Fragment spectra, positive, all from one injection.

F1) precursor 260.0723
91.051 <2>, 103.053 <2> = C8H7+, 105.033 <2> = C7H5O+, 121.009 <4> = C7H5S+, 133.010 <18> = C8H5S+, 135.007 <2>, 144.074 <3>, 147.022 <2>, 149.009 <2>, 151.020 <3> = C8H7OS+, 155.083 <3> = C12H11+, 161.005 <3> = C9H5OS+ (loss of C5H9NO), 173.030 <2>, 174.037 <7> = C10H8NS+ (loss of C4H6O2), 175.043 <2>, 201.022 <2>, 215.095 <2>, 216.081 <3> = C13H14NS+ (loss of CO2), 242.062 <25> = C14H12NOS+ (loss of H2O), 243.062 <2>, 260.072 <100> = precursor
Result: Tentatively O=C(O)c1nc(CC2CC2)sc1-c1ccccc1 (C14H13NO2S, [M+H]+). Elutes at 2.0 min.
Ranked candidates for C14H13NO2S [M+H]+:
  O=C(O)c1nc(CC2CC2)sc1-c1ccccc1: 0.57
  O=C(O)c1sc(CC2CC2)nc1-c1ccccc1: 0.08
  CC1CC1c1nc(-c2ccccc2)c(C(=O)O)s1: 0.07
  not listed: 0.28

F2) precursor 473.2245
86.096 <16> = C5H12N+, 88.039 <4> = C3H6NO2+, 104.051 <4>, 116.070 <33> = C5H10NO2+, 132.100 <69> = C6H14NO2+, 133.101 <4>, 141.100 <17> = C7H13N2O+, 143.116 <18> = C7H15N2O+, 156.100 <5> = C8H14NO2+, 160.073 <4>, 166.085 <19> = C9H12NO2+, 173.089 <11> = C7H13N2O3+, 181.096 <4>, 183.112 <7> = C9H15N2O2+, 184.096 <8> = C9H14NO3+, 187.106 <22> = C8H15N2O3+, 189.121 <17> = C8H17N2O3+, 201.122 <92> = C9H17N2O3+, 202.126 <10>, 209.090 <6> = C10H13N2O3+, 211.104 <6> = C10H15N2O3+, 212.090 <36> = C10H14NO4+, 213.094 <5>, 215.135 <5> = C10H19N2O3+, 227.101 <18> = C10H15N2O4+, 229.117 <17> = C10H17N2O4+, 245.087 <5>, 245.144 <5> = C11H21N2O4+, 246.144 <7>, 247.126 <100> = C10H19N2O5+, 248.132 <14>, 249.082 <65>, 250.087 <9>, 251.096 <4>, 283.125 <10>, 284.123 <8>
Result: Best ion formula, uncertain: C20H33N4O9+. This ion alone may not settle the call. Elutes at 0.6 min.

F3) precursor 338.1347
120.079 <100> = C8H10N+, 121.082 <4>, 127.048 <5> = C5H7N2O2+, 130.064 <6> = C9H8N+, 132.076 <4>, 144.080 <26> = C10H10N+, 145.058 <23> = C5H9N2O3+, 145.081 <5>, 149.058 <5> = C9H9O2+, 156.079 <10> = C11H10N+, 166.085 <44> = C9H12NO2+, 167.088 <6>, 170.060 <9>, 170.092 <4>, 177.100 <17> = C10H13N2O+, 180.078 <4>, 182.059 <6> = C12H8NO+, 184.072 <8> = C12H10NO+, 212.067 <4>, 214.087 <4>, 223.105 <10> = C11H15N2O3+, 230.078 <11> = C13H12NO3+, 246.111 <4> = C14H16NO3+ (loss of CH4N2O3), 274.118 <9> = C14H16N3O3+ (loss of CH2O2 + H2O)
Result: Likely Asp-Gly-Phe, NC(CC(=O)O)C(=O)NCC(=O)NC(Cc1ccccc1)C(=O)O or a close isomer (C15H19N3O6, [M+H]+). Elutes at 1.3 min.
Ranked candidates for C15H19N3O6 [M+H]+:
  Asp-Gly-Phe, NC(CC(=O)O)C(=O)NCC(=O)NC(Cc1ccccc1)C(=O)O: 0.73
  not listed: 0.27

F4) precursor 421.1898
84.044 <4>, 86.096 <12> = C5H12N+, 87.099 <1>, 114.090 <1>, 116.070 <5> = C5H10NO2+, 117.071 <1>, 130.048 <10> = C5H8NO3+, 132.100 <39> = C6H14NO2+, 133.030 <1>, 133.102 <2>, 142.048 <1>, 144.079 <100> = C10H10N+, 145.082 <11>, 150.056 <4>, 152.109 <1>, 161.106 <9> = C10H13N2+, 162.110 <1>, 167.080 <2>, 169.083 <1>, 186.024 <1>, 198.111 <14> = C10H16NO3+, 199.115 <1>, 204.036 <1>, 213.086 <3>, 222.046 <1>, 229.154 <8>, 230.156 <1>, 243.136 <1>, 244.116 <15> = C11H18NO5+, 245.119 <2>, 261.091 <2>, 261.144 <50>, 262.146 <7>, 263.149 <1>
Result: Best ion formula, uncertain: C19H30N2NaO7+. This ion alone may not settle the call. Elutes at 1.1 min.

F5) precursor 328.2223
70.065 <7> = C4H8N+, 96.080 <8> = C6H10N+, 98.095 <10> = C6H12N+, 99.098 <1>, 105.068 <1> = C8H9+, 116.068 <4> = C5H10NO2+, 124.074 <21> = C7H10NO+, 125.076 <2>, 126.088 <2> = C7H12NO+, 127.086 <2> = C6H11N2O+, 142.085 <26> = C7H12NO2+, 143.089 <1>, 144.100 <5> = C7H14NO2+, 151.123 <3> = C9H15N2+, 152.069 <8> = C8H10NO2+, 153.135 <4>, 154.084 <3> = C8H12NO2+, 167.115 <3> = C9H15N2O+, 168.088 <11>, 170.117 <2> = C9H16NO2+, 187.106 <7> = C8H15N2O3+, 195.111 <2> = C10H15N2O2+, 195.148 <26> = C11H19N2O+, 196.151 <2>, 197.126 <5> = C10H17N2O2+, 198.134 <1>, 213.123 <2> = C10H17N2O3+, 223.142 <26> = C12H19N2O2+, 224.149 <2>, 229.153 <15> = C11H21N2O3+ (loss of C5H9NO), 230.153 <2> = C15H20NO+ (loss of CH10N2O3), 241.153 <36> = C12H21N2O3+ (loss of C4H9NO), 242.156 <3>, 269.148 <33> = C13H21N2O4+ (loss of C3H9N), 270.153 <4>, 328.222 <100> = precursor
Result: Best ion formula, uncertain: C16H30N3O4+. Elutes at 0.7 min.

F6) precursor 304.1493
70.028 <8> = C3H4NO+, 74.024 <5> = C2H4NO2+, 81.072 <5>, 84.081 <10> = C5H10N+, 86.095 <74> = C5H12N+, 87.100 <4>, 88.038 <4> = C3H6NO2+, 99.054 <12> = C4H7N2O+, 102.090 <21> = C5H12NO+, 104.051 <4>, 110.023 <6> = C5H4NO2+, 110.070 <4>, 116.068 <6> = C5H10NO2+, 117.065 <8> = C4H9N2O2+, 123.115 <8> = C9H15+, 127.051 <23> = C10H7+, 128.030 <8>, 128.105 <6> = C7H14NO+, 132.064 <37> = C5H10NO3+, 132.101 <56> = C6H14NO2+, 133.104 <5>, 143.116 <100> = C7H15N2O+, 144.119 <9>, 145.059 <52> = C5H9N2O3+, 146.060 <5>, 147.115 <4> = C11H15+, 153.046 <4>, 155.044 <15> = C6H7N2O3+, 159.108 <4>, 172.070 <8> = C6H10N3O3+, 173.054 <10> = C6H9N2O4+, 173.092 <5>, 189.121 <22> = C8H17N2O3+, 223.107 <6> = C11H15N2O3+ (loss of CH7NO3), 240.133 <10> = C11H18N3O3+ (loss of CH2O2 + H2O), 302.197 <6>
Result: Best ion formula, uncertain: C12H22N3O6+. Elutes at 0.8 min.
Ranked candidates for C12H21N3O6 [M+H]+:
  Asp-Gly-Leu, CC(C)CC(NC(=O)CNC(=O)C(N)CC(=O)O)C(=O)O: 0.21
  Asp-Gly-Ile, CCC(C)C(NC(=O)CNC(=O)C(N)CC(=O)O)C(=O)O: 0.08
  not listed: 0.71

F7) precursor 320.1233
91.051 <7>, 130.064 <28> = C9H8N+, 132.080 <11> = C9H10N+, 144.077 <26>, 146.058 <40> = C9H8NO+, 154.063 <5> = C11H8N+, 158.092 <5> = C6H12N3O2+, 159.091 <17> = C10H11N2+, 169.078 <5>, 170.062 <7>, 175.083 <15> = C10H11N2O+, 188.069 <100> = C11H10NO2+, 189.073 <9>, 200.087 <4>, 203.082 <10>, 212.073 <4>, 245.090 <5> = C13H13N2O3+ (loss of C2H5NO2)
Result: [M+H]+ of C15H17N3O5; a weak lead is aspartyltryptophan, NC(CC(=O)O)C(=O)NC(Cc1c[nH]c2ccccc12)C(=O)O or something close to it. Class: Carboxylic acids and derivatives. Elutes at 1.9 min.
Ranked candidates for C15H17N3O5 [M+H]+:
  aspartyltryptophan, NC(CC(=O)O)C(=O)NC(Cc1c[nH]c2ccccc12)C(=O)O: 0.59
  NC(CC(=O)NC(Cc1c[nH]c2ccccc12)C(=O)O)C(=O)O: 0.04
  not listed: 0.37

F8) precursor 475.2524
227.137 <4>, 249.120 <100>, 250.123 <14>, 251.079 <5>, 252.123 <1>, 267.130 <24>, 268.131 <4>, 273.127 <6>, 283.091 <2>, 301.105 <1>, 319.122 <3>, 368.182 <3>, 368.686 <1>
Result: The ion is C22H36N4NaO6+. This scan alone may not settle the call. Elutes at 2.1 min.

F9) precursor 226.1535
70.065 <13> = C4H8N+, 84.080 <10> = C5H10N+, 96.080 <6> = C6H10N+, 98.060 <7> = C5H8NO+, 110.070 <35> = C5H8N3+, 111.073 <3>, 112.076 <7>, 114.055 <11> = C5H8NO2+, 124.072 <3>, 125.069 <100> = C6H9N2O+, 126.072 <4>, 127.087 <4>, 136.108 <5> = C4H14N3O2+ (loss of C7H6), 138.124 <3>, 141.061 <7>, 142.084 <56> = C7H12NO2+ (loss of C4H8N2), 153.065 <9> = C7H9N2O2+ (loss of C4H11N), 154.072 <79>, 155.077 <6>, 156.080 <4>, 181.095 <3>, 181.133 <17> = C10H17N2O+ (loss of CH3NO), 197.089 <9>, 209.127 <99> = C11H17N2O2+ (loss of NH3), 210.128 <13>, 226.152 <8> = precursor
Result: Best ion formula, uncertain: C11H20N3O2+. This spectrum alone may not be enough to confirm it. Elutes at 0.4 min.

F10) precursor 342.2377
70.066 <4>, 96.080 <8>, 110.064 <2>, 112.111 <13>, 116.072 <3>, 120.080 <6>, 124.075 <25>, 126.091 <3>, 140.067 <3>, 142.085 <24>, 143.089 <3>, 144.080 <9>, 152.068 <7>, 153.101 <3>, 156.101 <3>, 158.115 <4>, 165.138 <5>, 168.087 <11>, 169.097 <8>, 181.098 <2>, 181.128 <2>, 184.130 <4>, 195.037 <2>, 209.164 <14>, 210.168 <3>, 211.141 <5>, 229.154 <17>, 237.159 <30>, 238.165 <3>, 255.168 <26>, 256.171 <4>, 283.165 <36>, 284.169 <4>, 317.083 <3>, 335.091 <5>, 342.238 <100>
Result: Losses from the precursor: C3H9N to 283.165. Small ions: 165.138 C10H17N2+, 120.080 C8H10N+, 112.111 C7H14N+, 96.080 C6H10N+. Commonly read as 120.080 (phenylalanine immonium), though other structures fit. Formula candidates: C17H32N3O4+ (score 0.20, explains 94%). Elutes at 1.6 min.

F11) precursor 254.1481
81.044 <29> = C4H5N2+, 95.059 <21> = C5H7N2+, 123.054 <100> = C6H7N2O+, 210.131 <4>, 252.113 <11>
Result: [M+H]+ of C12H19N3O3; a weak lead is 2-(hexanoylamino)-3-(1H-imidazol-5-yl)propanoic acid, CCCCCC(=O)NC(Cc1cnc[nH]1)C(=O)O or something close to it. This scan alone may not settle the call. Elutes at 1.4 min.
Ranked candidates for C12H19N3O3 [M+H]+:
  2-(hexanoylamino)-3-(1H-imidazol-5-yl)propanoic acid, CCCCCC(=O)NC(Cc1cnc[nH]1)C(=O)O: 0.24
  His-C6:0, CCCCCC(=O)NC(Cc1ncc[nH]1)C(=O)O: 0.03
  not listed: 0.73

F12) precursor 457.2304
70.065 <1>, 72.081 <2>, 84.044 <5> = C4H6NO+, 86.096 <12> = C5H12N+, 116.069 <56> = C5H10NO2+, 117.072 <3>, 118.085 <19> = C5H12NO2+, 138.087 <2>, 155.116 <2>, 166.085 <1>, 182.129 <1>, 183.111 <49> = C9H15N2O2+, 184.113 <6>, 189.085 <2>, 211.105 <5> = C10H15N2O3+, 228.131 <4>, 229.118 <39>, 229.153 <100> = C11H21N2O3+, 230.119 <7>, 230.157 <13>, 231.116 <1>, 231.154 <1>, 286.142 <1>
Result: Best ion formula, uncertain: C20H33N4O8+. Elutes at 1.0 min.
Ranked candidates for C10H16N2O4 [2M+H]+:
  Pyroglutamylvaline, CC(C)C(NC(=O)C1CCC(=O)N1)C(=O)O: 0.30
  not listed: 0.70

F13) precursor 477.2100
132.079 <2>, 144.079 <100> = C10H10N+, 145.083 <12>, 171.091 <2>, 188.068 <6> = C11H10NO2+, 205.096 <5> = C11H13N2O2+, 216.113 <2>, 217.095 <61> = C12H13N2O2+, 218.098 <10>, 261.060 <2>, 262.115 <4>
Result: Best ion formula, uncertain: C26H29N4O5+. Elutes at 1.6 min.

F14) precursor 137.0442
65.039 <1>, 67.030 <1>, 77.038 <2>, 81.034 <1>, 82.039 <9> = C3H4N3+ (loss of C2HNO), 83.025 <1>, 91.053 <14>, 92.023 <7> = C4H2N3+ (loss of CH3NO), 92.058 <1>, 93.008 <2>, 93.028 <1>, 93.043 <2>, 93.069 <3>, 94.039 <14> = C4H4N3+ (loss of HNCO), 95.046 <1>, 103.053 <19>, 104.057 <1>, 105.044 <4>, 107.047 <4>, 108.049 <1>, 110.034 <59> = C4H4N3O+ (loss of HCN), 111.036 <4>, 119.034 <59> = C5H3N4+ (loss of H2O), 120.020 <3>, 120.034 <5>, 121.020 <1>, 121.041 <2>, 121.063 <13>, 122.066 <1>, 128.046 <1>, 137.044 <100> = precursor
Result: Likely Hypoxanthine, Oc1ncnc2nc[nH]c12 (C5H4N4O, [M+H]+). Elutes at 0.3 min.
Ranked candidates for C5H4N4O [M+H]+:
  Hypoxanthine, Oc1ncnc2nc[nH]c12: 0.82
  Allopurinol, Oc1ncnc2n[nH]cc12: 0.05
  not listed: 0.13

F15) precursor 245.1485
68.050 <2>, 70.065 <7> = C4H8N+, 86.059 <25> = C4H8NO+, 86.096 <20> = C5H12N+, 87.062 <1>, 87.099 <1>, 95.058 <1>, 114.053 <2>, 116.069 <3>, 122.069 <1>, 132.064 <100> = C5H10NO3+, 133.068 <3>, 134.070 <1>, 150.064 <1>, 158.090 <4>, 175.116 <2>, 186.109 <1>
Result: [M+H]+ of C11H20N2O4; a weak lead is CC(C)CC(N)C(=O)N1CC(O)CC1C(=O)O or something close to it. Class: Carboxylic acids and derivatives. Elutes at 0.4 min.
Ranked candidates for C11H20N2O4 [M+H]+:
  CC(C)CC(N)C(=O)N1CC(O)CC1C(=O)O: 0.69
  isoleucyl-hydroxyproline, CCC(C)C(N)C(=O)N1CC(O)CC1C(=O)O: 0.13
  not listed: 0.18

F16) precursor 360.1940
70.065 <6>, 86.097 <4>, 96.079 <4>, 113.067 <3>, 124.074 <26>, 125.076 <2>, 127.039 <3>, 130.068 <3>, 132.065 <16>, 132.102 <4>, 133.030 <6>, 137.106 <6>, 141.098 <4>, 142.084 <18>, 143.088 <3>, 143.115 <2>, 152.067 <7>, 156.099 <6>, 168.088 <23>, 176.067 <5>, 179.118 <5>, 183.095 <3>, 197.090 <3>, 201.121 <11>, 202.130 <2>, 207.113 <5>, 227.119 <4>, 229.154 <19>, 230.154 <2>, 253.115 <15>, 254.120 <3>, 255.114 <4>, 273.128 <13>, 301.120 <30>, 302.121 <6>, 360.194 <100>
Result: Losses from the precursor: C3H9N to 301.120. Small ions: 137.106 C8H13N2+, 70.065 C4H8N+. Commonly read as 70.065 (proline immonium), though other structures fit. Elutes at 0.8 min.

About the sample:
Source given for the study: food metagenome
Mass spectrometer: maXis
Sample metadata: food category: food_source_complex; material: Fish_sauce_bagoong; method: C18 reverse phase UHPLC, ESI positive, Bruker maXis impact HD; setting: liquid; extract: ethanol-water (9:1)
Data set: GFOP - Food - Beverage - Data set 1
Tags: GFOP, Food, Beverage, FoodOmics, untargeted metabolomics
